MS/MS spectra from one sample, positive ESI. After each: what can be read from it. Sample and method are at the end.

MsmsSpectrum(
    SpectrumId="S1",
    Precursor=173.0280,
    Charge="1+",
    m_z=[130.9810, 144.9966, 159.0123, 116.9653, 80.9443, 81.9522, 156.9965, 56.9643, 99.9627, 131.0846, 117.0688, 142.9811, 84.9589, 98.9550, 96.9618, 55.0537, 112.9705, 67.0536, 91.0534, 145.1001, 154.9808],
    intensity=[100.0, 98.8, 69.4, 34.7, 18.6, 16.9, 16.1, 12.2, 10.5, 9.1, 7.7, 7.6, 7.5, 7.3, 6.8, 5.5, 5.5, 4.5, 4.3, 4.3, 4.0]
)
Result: Likely inorganic or metal-containing ion. A better scan would help confirm this. RT 523 s.

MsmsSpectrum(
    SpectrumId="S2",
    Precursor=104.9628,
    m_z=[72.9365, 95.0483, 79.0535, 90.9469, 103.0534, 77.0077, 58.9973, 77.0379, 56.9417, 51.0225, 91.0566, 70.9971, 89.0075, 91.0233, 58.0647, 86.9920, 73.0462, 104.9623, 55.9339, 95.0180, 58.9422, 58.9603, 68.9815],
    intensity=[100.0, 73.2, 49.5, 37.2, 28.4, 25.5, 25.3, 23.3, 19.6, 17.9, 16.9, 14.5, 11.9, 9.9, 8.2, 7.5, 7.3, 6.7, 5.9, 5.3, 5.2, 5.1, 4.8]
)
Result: Precursor loses CH4O to 72.9365. RT 525 s.

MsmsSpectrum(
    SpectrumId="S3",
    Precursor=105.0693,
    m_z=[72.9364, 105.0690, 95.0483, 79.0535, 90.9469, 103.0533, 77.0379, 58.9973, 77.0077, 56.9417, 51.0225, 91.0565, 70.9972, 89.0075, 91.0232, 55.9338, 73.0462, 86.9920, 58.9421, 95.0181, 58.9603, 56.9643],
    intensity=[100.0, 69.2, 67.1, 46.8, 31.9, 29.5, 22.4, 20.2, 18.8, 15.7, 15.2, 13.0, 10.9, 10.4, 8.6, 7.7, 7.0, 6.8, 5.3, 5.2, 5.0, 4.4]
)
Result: Ion formula probably C8H9+. Some main peaks are unassigned, so the spectrum may be mixed. RT 527 s.

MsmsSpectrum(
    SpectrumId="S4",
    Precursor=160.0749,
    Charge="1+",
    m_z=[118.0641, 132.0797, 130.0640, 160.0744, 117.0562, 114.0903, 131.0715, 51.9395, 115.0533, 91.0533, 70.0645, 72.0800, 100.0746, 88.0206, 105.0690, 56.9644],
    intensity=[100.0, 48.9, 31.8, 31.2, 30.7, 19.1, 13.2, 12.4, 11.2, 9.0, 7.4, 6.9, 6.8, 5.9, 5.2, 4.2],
    ion=["C8H8N+", "C9H10N+", "C9H8N+", "C10H10NO+ precursor", "C8H7N+•", "", "C9H9N+•", "", "C9H7+", "C7H7+", "", "", "", "", "C8H9+", ""]
)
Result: [M+H]+ of C10H9NO; probably Indole-3-acetaldehyde, O=CCc1c[nH]c2ccccc12 or a near isomer. RT 527 s.
Chance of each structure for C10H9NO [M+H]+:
Indole-3-acetaldehyde, O=CCc1c[nH]c2ccccc12: 24%
other: 76%

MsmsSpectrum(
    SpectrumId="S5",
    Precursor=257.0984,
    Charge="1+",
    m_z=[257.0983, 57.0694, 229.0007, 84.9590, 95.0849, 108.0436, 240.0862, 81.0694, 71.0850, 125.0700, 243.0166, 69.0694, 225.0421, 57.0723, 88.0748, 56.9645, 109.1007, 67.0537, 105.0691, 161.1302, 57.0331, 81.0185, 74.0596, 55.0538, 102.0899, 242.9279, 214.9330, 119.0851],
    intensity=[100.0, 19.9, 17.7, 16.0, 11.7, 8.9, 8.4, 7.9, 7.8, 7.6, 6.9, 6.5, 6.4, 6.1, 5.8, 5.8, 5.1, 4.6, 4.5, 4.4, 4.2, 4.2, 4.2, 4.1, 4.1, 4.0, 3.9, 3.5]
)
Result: Small ions: 125.0700 C6H9N2O+, 119.0851 C9H11+, 108.0436 C6H6NO+, 105.0691 C8H9+, 95.0849 C7H11+, 88.0748 C4H10NO+, 81.0694 C6H9+, 74.0596 C3H8NO+, 71.0850 C5H11+, 69.0694 C5H9+, 67.0537 C5H7+, 57.0694 C4H9+, 57.0331 C3H5O+, 55.0538 C4H7+. RT 527 s.

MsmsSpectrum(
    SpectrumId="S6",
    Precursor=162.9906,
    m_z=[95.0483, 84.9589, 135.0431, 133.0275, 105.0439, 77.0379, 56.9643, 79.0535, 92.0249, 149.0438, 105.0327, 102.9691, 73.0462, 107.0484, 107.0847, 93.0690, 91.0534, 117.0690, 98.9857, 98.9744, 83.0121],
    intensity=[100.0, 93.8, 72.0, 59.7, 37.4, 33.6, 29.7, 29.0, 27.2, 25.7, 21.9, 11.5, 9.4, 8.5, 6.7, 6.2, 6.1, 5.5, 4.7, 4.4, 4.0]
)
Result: Likely calcium adduct ion: CaC3H7O5+. RT 527 s.

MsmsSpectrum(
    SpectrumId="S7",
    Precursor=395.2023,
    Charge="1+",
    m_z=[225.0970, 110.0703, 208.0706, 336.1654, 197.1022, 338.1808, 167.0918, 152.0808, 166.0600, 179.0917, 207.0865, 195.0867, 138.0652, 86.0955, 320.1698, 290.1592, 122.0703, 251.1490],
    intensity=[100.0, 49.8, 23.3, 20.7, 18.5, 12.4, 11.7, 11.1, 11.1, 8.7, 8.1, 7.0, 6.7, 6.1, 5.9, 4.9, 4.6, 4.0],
    ion=["C9H13N4O3+", "C5H8N3+", "C9H10N3O3+", "", "C8H13N4O2+", "", "C7H11N4O+", "C7H10N3O+", "C7H8N3O2+", "C8H11N4O+", "C9H11N4O2+", "C8H11N4O2+", "C6H8N3O+", "C5H12N+", "C15H22N5O3+", "C14H20N5O2+", "C6H8N3+", "C12H19N4O2+"]
)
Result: Likely formula C17H26N6O5 ([M+H]+, ion C17H27N6O5+). RT 524 s.

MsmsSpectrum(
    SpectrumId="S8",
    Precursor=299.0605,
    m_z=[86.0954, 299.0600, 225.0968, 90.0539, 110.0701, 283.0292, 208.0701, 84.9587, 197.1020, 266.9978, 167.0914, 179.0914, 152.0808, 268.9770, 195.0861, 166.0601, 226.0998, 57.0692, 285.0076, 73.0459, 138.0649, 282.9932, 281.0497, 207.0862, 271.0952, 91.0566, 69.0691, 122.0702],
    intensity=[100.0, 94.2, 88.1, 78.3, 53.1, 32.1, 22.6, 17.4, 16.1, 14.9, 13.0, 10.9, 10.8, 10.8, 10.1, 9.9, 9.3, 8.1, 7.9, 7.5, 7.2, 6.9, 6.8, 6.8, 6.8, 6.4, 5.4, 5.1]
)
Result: Small ions: 138.0649 C6H8N3O+, 110.0701 C5H8N3+, 90.0539 C3H8NO2+, 86.0954 C5H12N+, 69.0691 C5H9+, 57.0692 C4H9+. Often a marker: 110.0701 (histidine immonium), 86.0954 (leucine or isoleucine immonium); isomers are possible. RT 525 s.

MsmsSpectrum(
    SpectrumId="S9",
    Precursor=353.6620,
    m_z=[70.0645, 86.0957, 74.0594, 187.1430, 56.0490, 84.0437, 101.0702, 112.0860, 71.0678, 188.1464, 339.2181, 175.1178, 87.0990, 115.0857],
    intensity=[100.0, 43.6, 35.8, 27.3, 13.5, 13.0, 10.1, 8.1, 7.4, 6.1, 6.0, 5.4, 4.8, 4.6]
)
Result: Small ions: 112.0860 C5H10N3+, 101.0702 C4H9N2O+, 86.0957 C5H12N+, 84.0437 C4H6NO+, 74.0594 C3H8NO+, 70.0645 C4H8N+, 56.0490 C3H6N+. Often a marker: 86.0957 (leucine or isoleucine immonium), 70.0645 (proline immonium); isomers are possible. RT 528 s.

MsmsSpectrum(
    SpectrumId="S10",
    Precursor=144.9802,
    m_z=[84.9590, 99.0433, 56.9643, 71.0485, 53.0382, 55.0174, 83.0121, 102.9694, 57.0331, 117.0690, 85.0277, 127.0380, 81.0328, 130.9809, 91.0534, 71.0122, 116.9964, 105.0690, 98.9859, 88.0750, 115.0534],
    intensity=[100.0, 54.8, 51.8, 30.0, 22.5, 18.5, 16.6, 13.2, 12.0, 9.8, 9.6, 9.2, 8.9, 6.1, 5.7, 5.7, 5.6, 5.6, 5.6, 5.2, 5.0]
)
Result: Precursor loses C2H2O to 102.9694, C2H4O2 to 84.9590. Small ions: 83.0121 C4H3O2+, 71.0122 C3H3O2+. RT 523 s.

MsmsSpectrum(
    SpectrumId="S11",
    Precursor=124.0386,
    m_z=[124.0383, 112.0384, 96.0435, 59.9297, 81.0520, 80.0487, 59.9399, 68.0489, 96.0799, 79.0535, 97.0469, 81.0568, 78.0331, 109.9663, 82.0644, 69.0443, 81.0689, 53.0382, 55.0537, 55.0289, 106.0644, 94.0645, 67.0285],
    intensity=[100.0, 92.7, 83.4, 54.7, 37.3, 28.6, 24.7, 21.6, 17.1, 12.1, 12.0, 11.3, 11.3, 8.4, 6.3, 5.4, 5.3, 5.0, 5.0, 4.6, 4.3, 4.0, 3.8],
    ion=["C6H6NO2+ precursor", "", "C5H6NO+", "", "", "C5H6N+", "", "C4H6N+", "", "", "", "", "C5H4N+", "", "", "", "", "C4H5+", "", "", "", "", ""]
)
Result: Likely formula C6H5NO2 ([M+H]+, ion C6H6NO2+). RT 527 s.
Chance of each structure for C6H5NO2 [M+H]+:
nicotinic acid, O=C(O)c1cccnc1: 22%
5-hydroxypyridine-2-carbaldehyde, O=Cc1ccc(O)cn1: 11%
other: 67%

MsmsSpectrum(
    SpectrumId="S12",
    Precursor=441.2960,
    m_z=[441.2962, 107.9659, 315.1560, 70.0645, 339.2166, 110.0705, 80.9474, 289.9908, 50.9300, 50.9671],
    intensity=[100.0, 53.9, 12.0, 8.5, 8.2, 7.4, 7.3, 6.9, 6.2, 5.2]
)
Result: Small ions: 110.0705 C5H8N3+, 70.0645 C4H8N+. Often a marker: 70.0645 (proline immonium); isomers are possible. RT 522 s.

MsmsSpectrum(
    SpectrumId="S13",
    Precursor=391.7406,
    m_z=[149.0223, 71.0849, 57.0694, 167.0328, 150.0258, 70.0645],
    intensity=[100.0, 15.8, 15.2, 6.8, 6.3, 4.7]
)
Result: Small ions: 71.0849 C5H11+, 57.0694 C4H9+. RT 526 s.

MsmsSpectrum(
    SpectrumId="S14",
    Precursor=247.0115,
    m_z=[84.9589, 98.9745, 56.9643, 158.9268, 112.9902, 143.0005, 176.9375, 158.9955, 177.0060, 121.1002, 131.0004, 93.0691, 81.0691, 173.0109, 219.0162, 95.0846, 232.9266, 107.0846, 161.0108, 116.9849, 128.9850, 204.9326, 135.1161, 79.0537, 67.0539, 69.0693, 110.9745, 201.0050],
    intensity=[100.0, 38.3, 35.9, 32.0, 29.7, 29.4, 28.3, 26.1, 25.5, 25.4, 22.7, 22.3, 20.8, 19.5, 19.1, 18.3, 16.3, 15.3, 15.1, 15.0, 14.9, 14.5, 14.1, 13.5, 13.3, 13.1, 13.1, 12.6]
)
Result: Likely calcium adduct ion: CaC7H11O7+. RT 524 s.

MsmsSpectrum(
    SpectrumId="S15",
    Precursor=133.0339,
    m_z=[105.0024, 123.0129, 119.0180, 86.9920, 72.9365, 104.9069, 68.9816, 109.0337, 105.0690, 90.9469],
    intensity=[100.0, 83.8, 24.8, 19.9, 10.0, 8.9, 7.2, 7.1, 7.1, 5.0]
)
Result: Likely magnesium adduct ion: MgC3H9O4+. RT 527 s.

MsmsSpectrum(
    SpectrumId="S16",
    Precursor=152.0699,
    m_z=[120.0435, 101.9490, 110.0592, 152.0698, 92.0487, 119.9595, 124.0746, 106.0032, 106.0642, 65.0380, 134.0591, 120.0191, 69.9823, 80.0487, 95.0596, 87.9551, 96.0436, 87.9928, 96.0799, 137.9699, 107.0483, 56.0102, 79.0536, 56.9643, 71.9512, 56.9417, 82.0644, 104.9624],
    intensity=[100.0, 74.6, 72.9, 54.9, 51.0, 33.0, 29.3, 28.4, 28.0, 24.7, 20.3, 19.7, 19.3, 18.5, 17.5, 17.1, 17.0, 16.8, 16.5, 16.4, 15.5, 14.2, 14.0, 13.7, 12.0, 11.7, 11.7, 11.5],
    ion=["C7H6NO+", "", "C6H8NO+", "C8H10NO2+ precursor", "C6H6N+", "", "C7H10NO+", "", "C7H8N+", "C5H5+", "C8H8NO+", "C7H4O2+•", "", "C5H6N+", "", "", "C5H6NO+", "", "C6H10N+", "", "C7H7O+", "", "C6H7+", "", "", "", "C5H8N+", ""]
)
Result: Likely formula C8H9NO2 ([M+H]+, ion C8H10NO2+). RT 525 s.

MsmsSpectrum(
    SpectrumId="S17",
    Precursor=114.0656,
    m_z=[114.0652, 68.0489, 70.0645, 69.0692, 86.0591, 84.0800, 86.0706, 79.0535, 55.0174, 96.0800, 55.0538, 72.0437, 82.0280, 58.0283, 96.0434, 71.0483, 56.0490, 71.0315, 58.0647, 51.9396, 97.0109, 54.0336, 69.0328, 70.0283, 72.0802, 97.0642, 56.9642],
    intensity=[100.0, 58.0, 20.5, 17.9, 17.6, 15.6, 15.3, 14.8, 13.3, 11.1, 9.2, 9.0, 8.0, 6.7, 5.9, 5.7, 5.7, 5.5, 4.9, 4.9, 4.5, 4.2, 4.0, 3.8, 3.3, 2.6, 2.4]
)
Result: Likely formula C4H7N3O ([M+H]+, ion C4H8N3O+). RT 523 s.

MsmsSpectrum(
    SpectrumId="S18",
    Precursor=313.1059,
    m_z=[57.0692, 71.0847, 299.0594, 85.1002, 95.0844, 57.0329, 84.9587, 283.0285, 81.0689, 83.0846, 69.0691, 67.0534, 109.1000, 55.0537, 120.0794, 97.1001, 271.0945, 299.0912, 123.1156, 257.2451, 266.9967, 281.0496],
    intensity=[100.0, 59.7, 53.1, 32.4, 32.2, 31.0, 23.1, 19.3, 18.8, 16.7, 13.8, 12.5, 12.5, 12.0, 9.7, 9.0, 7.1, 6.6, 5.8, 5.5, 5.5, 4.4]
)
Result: Small ions: 120.0794 C8H10N+, 109.1000 C8H13+, 97.1001 C7H13+, 95.0844 C7H11+, 85.1002 C6H13+, 83.0846 C6H11+, 81.0689 C6H9+, 71.0847 C5H11+, 69.0691 C5H9+, 67.0534 C5H7+, 57.0692 C4H9+, 57.0329 C3H5O+, 55.0537 C4H7+. RT 526 s.

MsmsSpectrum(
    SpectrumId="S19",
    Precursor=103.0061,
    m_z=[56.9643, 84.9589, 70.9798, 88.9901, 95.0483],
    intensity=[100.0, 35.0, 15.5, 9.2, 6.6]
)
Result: Likely inorganic or metal-containing ion. RT 524 s.

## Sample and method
Organism or sample type: Homo sapiens
Instrument: Orbitrap Fusion Lumos
Study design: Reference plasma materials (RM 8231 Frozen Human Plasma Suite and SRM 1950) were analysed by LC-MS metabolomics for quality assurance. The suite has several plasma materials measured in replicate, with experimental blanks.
Method: C18 HSS T3, positive mode
Group: suite 3 material A
Extract: cold ethanol protein precipitation
Material: plasma (NIST RM 8231 suite)
Data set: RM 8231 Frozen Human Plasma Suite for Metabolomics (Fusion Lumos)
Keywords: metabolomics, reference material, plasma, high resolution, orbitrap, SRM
